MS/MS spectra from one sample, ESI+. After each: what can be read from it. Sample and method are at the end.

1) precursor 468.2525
86.0940|271 110.0705|797 [C5H8N3+] 120.0870|246 136.0780|369 [C8H10NO+] 146.1193|999 [C7H16NO2+] 183.1129|305 [C9H15N2O2+] 235.1195|290 237.1240|350 [C12H17N2O3+] 257.1523|576 266.1253|443 275.1637|566 287.1289|310 [C17H19O4+] 323.1503|364 324.1658|290 331.6810|276 395.6963|561 408.2431|350 436.2316|748 437.2346|443 461.2105|295 465.5503|320 466.2083|468
Interpretation: Ion C26H34N3O5+, likely [M+H]+ of C26H33N3O5; structure open. This scan alone may not settle the call. Retention time: 3.0 min.
Possible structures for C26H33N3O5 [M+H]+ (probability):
- COc1cc(C=CC(=O)N(CCCN)CCCCNC(=O)C=Cc2ccc(O)cc2)ccc1O (0.06)
- COc1cc(C=CC(=O)N(CCCCN)CCCNC(=O)C=Cc2ccc(O)cc2)ccc1O (0.05)
- COc1cc(C=CC(=O)NCCCN(CCCCN)C(=O)C=Cc2ccc(O)cc2)ccc1O (0.05)
- COc1cc(C=CC(=O)NCCCNCCCCNC(=O)C=Cc2ccc(O)cc2)ccc1O (0.04)
- COc1cc(C=CC(=O)NCCCCNCCCNC(=O)C=Cc2ccc(O)cc2)ccc1O (0.03)
- not listed (0.77)

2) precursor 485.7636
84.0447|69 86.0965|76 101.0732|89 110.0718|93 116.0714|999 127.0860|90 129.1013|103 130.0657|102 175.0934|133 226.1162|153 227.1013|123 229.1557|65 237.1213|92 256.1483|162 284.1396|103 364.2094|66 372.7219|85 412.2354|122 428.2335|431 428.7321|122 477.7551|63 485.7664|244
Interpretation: Low-mass fragments fit 116.0714 C5H10NO2+, 101.0732 C4H9N2O+, 86.0965 C5H12N+. Retention time: 3.0 min.

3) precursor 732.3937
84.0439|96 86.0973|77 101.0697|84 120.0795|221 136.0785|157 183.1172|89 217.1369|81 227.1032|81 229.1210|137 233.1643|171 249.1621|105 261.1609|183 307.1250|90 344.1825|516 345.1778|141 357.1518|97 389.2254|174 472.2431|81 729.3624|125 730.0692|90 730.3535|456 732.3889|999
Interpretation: Low-mass fragments fit 86.0973 C5H12N+. Retention time: 3.1 min.

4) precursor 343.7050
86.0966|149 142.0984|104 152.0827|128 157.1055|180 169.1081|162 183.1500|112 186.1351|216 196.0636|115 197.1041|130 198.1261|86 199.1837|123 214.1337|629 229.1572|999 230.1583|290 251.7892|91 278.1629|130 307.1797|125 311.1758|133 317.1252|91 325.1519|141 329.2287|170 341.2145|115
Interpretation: Low-mass fragments fit 86.0966 C5H12N+. Retention time: 3.1 min.

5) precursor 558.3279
86.0977|29 116.0720|49 [C5H10NO2+] 136.0757|40 162.1228|29 166.0891|37 179.1447|47 [C12H19O+] 187.1114|46 189.0867|32 217.1228|33 231.0898|69 234.1331|44 [C10H20NO5+] 263.1423|385 264.1422|45 [C18H18NO+] 301.1268|43 [C21H17O2+] 337.1843|31 341.1057|30 360.1944|999 361.2037|102 [C21H29O5+] 362.1979|30 556.2701|58 556.3264|34 558.3269|180 [C29H44N5O6+ precursor]
Interpretation: [M+H]+ of C29H43N5O6; a weak lead is CC(C)C(N)C(=O)NC(C(=O)N1CCCC1C(=O)N1CCCC1C(=O)NC(Cc1ccccc1)C(=O)O)C(C)C or something close to it. This scan alone may not settle the call. Retention time: 3.2 min.
Possible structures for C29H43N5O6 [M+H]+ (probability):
- CC(C)C(N)C(=O)NC(C(=O)N1CCCC1C(=O)N1CCCC1C(=O)NC(Cc1ccccc1)C(=O)O)C(C)C (0.62)
- not listed (0.38)

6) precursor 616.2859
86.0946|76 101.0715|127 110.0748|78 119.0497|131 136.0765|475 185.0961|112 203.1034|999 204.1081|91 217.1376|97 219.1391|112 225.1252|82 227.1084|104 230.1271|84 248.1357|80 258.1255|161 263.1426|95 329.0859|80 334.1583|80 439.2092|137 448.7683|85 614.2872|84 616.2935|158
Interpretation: Low-mass fragments fit 101.0715 C4H9N2O+. Retention time: 3.3 min.

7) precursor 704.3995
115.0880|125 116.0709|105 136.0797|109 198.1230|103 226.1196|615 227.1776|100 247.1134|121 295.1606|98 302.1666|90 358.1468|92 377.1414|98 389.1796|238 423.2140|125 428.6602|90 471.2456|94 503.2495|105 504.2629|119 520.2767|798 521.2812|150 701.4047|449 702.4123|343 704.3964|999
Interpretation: Low-mass fragments fit 116.0709 C5H10NO2+, 115.0880 C5H11N2O+. Retention time: 3.3 min.

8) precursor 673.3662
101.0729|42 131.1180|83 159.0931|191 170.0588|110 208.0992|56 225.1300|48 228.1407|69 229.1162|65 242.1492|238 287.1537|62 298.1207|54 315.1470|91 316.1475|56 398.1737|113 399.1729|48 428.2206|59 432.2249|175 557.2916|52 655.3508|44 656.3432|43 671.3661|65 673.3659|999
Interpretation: Precursor loses NH3 to 656.3432. Low-mass fragments fit 101.0729 C4H9N2O+. Formula candidates: C41H50N2NaO5+ (score 0.31, explains 95%). Retention time: 3.3 min.

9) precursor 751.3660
120.0819|40 [C8H10N+] 136.0764|95 [C8H10NO+] 166.0885|97 [C9H12NO2+] 169.1340|127 [C9H17N2O+] 197.1297|97 [C10H17N2O2+] 209.0928|70 [C10H13N2O3+] 226.1203|41 [C10H16N3O3+] 233.1297|98 [C13H17N2O2+] 261.1242|147 [C14H17N2O3+] 263.1418|193 264.1432|42 326.1739|134 327.1779|41 342.1833|41 360.1964|109 374.1764|65 461.2393|52 489.2384|236 490.2409|108 491.2474|49 588.3029|48 751.3623|999 [C38H51N6O10+ precursor]
Interpretation: [M+H]+ of C38H50N6O10; a weak lead is CC(C)C(NC(=O)C1CCCN1C(=O)C(N)Cc1ccc(O)cc1)C(=O)NC(CCC(=O)O)C(=O)N1CCCC1C(=O)NC(Cc1ccccc1)C(=O)O or something close to it. Retention time: 3.3 min.
Possible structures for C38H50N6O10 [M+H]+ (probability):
- CC(C)C(NC(=O)C1CCCN1C(=O)C(N)Cc1ccc(O)cc1)C(=O)NC(CCC(=O)O)C(=O)N1CCCC1C(=O)NC(Cc1ccccc1)C(=O)O (0.52)
- CC(C)C(NC(=O)C(N)Cc1ccc(O)cc1)C(=O)N1CCCC1C(=O)NC(CCC(=O)O)C(=O)N1CCCC1C(=O)NC(Cc1ccccc1)C(=O)O (0.11)
- not listed (0.37)

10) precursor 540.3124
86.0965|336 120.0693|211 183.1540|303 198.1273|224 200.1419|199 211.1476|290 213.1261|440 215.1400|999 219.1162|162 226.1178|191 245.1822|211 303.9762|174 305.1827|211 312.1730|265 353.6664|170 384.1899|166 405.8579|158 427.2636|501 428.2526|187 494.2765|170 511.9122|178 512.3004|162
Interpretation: Low-mass fragments fit 86.0965 C5H12N+. Commonly read as 86.0965 (leucine or isoleucine immonium), though other structures fit. Retention time: 3.3 min.

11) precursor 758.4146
136.0771|130 [C8H10NO+] 199.1089|152 [C9H15N2O3+] 200.1117|56 217.1380|328 227.1067|308 229.1211|199 233.1314|51 245.1292|81 [C14H17N2O2+] 247.1260|65 [C17H15N2+] 268.1689|102 326.1769|85 339.2231|54 344.1844|999 345.1801|147 385.6904|51 472.2376|48 491.2548|124 588.3069|280 588.5807|56 589.3075|109 659.3428|64 [C32H47N6O9+ (C5H9NO lost)] 758.4071|994 [C37H56N7O10+ precursor]
Interpretation: Ion C37H56N7O10+, likely [M+H]+ of C37H55N7O10; structure open. Retention time: 3.4 min.
Possible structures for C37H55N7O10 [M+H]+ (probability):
- CC(NC(=O)C(N)C(C)C)C(=O)N1CCCC1C(=O)NC(Cc1ccccc1)C(=O)N1CCCC1C(=O)NC(CCC(=O)O)C(=O)NC(C(=O)O)C(C)C (in silico) (0.22)
- not listed (0.78)

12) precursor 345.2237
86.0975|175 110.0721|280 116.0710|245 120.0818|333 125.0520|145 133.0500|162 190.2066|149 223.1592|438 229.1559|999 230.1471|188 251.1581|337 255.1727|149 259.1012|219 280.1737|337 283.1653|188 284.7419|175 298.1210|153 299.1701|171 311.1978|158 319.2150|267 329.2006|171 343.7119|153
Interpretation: Low-mass fragments fit 116.0710 C5H10NO2+, 86.0975 C5H12N+. Commonly read as 86.0975 (leucine or isoleucine immonium), though other structures fit. Retention time: 3.5 min.

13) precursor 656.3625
120.0814|340 [C8H10N+] 121.0822|47 136.0757|299 [C8H10NO+] 183.1493|46 [C10H19N2O+] 215.1417|40 [C10H19N2O3+] 233.1683|375 [C14H21N2O+] 249.1601|101 261.1613|374 [C15H21N2O2+] 262.1653|108 277.1595|62 278.1621|44 283.1268|124 302.0744|40 351.2021|38 374.2443|135 396.1982|40 [C22H26N3O4+] 509.3169|59 537.3024|127 [C31H41N2O6+] 538.3008|44 576.2281|48 638.3582|69 [C34H48N5O7+ (H2O lost)] 656.3640|999 [C34H50N5O8+ precursor]
Interpretation: Ion C34H50N5O8+, likely [M+H]+ of C34H49N5O8; structure open. This scan alone may not settle the call. Retention time: 3.6 min.
Possible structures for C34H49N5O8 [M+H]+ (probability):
- CC(C)CC(NC(=O)C(N)Cc1ccccc1)C(=O)NC(CC(C)C)C(=O)NC(Cc1ccc(O)cc1)C(=O)NC(C(=O)O)C(C)O (in silico) (0.10)
- not listed (0.90)

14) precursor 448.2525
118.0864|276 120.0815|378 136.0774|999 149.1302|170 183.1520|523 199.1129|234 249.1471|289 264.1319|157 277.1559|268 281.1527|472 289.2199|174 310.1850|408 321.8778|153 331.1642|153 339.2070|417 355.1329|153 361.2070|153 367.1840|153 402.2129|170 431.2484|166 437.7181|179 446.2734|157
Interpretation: Precursor loses C2H6O to 402.2129. Low-mass fragments fit 118.0864 C5H12NO2+. Retention time: 3.6 min.

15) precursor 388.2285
104.0541|279 [C4H10NS+] 125.0766|73 126.1024|73 [C6H12N3+] 128.0399|106 160.1368|212 181.0926|66 184.1092|82 [C8H14N3O2+] 195.1077|71 [C8H19O3S+] 199.1378|91 219.0190|66 229.1042|73 239.1153|69 251.1300|88 255.0644|71 257.1882|846 [C13H25N2O3+] 258.1937|97 300.1613|69 [C15H26NO3S+ (C3H8N2O lost)] 313.2131|73 [C16H29N2O4+ (C2H5NS lost)] 322.0870|80 331.1974|66 [C17H31O4S+ (CH3N3 lost)] 386.3180|93 388.2283|999 [C18H34N3O4S+ precursor]
Interpretation: Ion formula probably C18H34N3O4S+. Retention time: 3.6 min.
Possible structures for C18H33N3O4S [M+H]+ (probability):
- CSCCC(N)C(=O)NCC1CCC(C(=O)NC(C(=O)O)C(C)C)CC1 (0.38)
- CCOC(=O)C(NC(=O)C1CCCN1C(=O)C(N)CCSC)C(C)CC (in silico) (0.04)
- not listed (0.58)

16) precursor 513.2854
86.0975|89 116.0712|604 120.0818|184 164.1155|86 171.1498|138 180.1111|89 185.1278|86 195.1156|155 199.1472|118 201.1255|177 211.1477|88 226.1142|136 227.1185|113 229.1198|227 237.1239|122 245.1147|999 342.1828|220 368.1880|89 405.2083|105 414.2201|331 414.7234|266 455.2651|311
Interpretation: Low-mass fragments fit 116.0712 C5H10NO2+, 86.0975 C5H12N+. Retention time: 3.6 min.

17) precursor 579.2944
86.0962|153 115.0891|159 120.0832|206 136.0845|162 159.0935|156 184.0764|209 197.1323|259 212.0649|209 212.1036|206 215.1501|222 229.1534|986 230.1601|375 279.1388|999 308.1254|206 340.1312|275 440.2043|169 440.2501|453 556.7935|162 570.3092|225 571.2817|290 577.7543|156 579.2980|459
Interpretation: Low-mass fragments fit 115.0891 C5H11N2O+, 86.0962 C5H12N+. Commonly read as 86.0962 (leucine or isoleucine immonium), though other structures fit. Retention time: 3.7 min.

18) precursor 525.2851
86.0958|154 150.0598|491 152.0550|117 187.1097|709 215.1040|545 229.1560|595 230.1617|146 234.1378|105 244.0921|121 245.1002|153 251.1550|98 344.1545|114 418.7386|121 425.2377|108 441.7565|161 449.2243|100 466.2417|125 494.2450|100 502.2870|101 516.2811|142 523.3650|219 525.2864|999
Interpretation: Precursor loses CH5N to 494.2450. Low-mass fragments fit 86.0958 C5H12N+. Commonly read as 86.0958 (leucine or isoleucine immonium), though other structures fit. Retention time: 3.7 min.

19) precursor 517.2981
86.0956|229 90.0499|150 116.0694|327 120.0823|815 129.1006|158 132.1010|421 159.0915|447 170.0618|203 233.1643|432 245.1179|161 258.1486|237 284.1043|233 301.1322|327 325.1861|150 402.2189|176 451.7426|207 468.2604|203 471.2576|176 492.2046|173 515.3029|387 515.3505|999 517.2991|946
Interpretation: Precursor loses C2H6O to 471.2576. Low-mass fragments fit 86.0956 C5H12N+. Commonly read as 86.0956 (leucine or isoleucine immonium), though other structures fit. Retention time: 3.7 min.

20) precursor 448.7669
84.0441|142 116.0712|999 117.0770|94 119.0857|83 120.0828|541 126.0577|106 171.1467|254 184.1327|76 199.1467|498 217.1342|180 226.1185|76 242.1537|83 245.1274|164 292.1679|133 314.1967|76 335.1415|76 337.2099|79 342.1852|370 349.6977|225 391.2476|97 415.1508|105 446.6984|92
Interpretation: Low-mass fragments fit 126.0577 C6H8NO2+, 116.0712 C5H10NO2+. Retention time: 3.8 min.

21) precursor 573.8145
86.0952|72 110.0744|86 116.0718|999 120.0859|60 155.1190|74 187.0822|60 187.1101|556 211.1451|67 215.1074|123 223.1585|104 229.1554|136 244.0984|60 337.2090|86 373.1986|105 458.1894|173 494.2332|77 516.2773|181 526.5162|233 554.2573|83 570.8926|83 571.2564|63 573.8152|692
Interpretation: Low-mass fragments fit 116.0718 C5H10NO2+, 86.0952 C5H12N+. Retention time: 3.9 min.

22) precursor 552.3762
86.0948|42 110.0703|27 [C5H8N3+] 126.0545|35 183.1509|182 [C10H19N2O+] 211.1460|179 [C11H19N2O2+] 212.1515|59 215.1395|30 [C10H19N2O3+] 229.1566|571 [C11H21N2O3+] 230.1571|114 245.1288|30 324.2259|75 [C12H30N5O5+] 342.2352|34 [C12H32N5O6+] 468.2347|30 489.1833|27 526.9927|40 544.5203|31 549.3033|32 549.3505|30 549.9435|27 550.2231|33 550.2697|34 552.3775|999 [C28H50N5O6+ precursor]
Interpretation: Ion C28H50N5O6+, likely [M+H]+ of C28H49N5O6; structure open. Retention time: 3.9 min.
Possible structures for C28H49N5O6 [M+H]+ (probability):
- CCC(C)C(N)C(=O)N1CCCC1C(=O)NC(C(=O)N1CCCC1C(=O)NC(C(=O)O)C(C)CC)C(C)CC (in silico) (0.15)
- CC(C)CC(N)C(=O)N1CCCC1C(=O)NC(CC(C)C)C(=O)N1CCCC1C(=O)NC(CC(C)C)C(=O)O (0.07)
- not listed (0.78)

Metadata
Organism: Mus musculus
Instrument: maXis
Preparation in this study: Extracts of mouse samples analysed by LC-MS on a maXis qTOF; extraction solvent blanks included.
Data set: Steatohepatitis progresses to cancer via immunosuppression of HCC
Tags: HCC, NAFLD, NASH
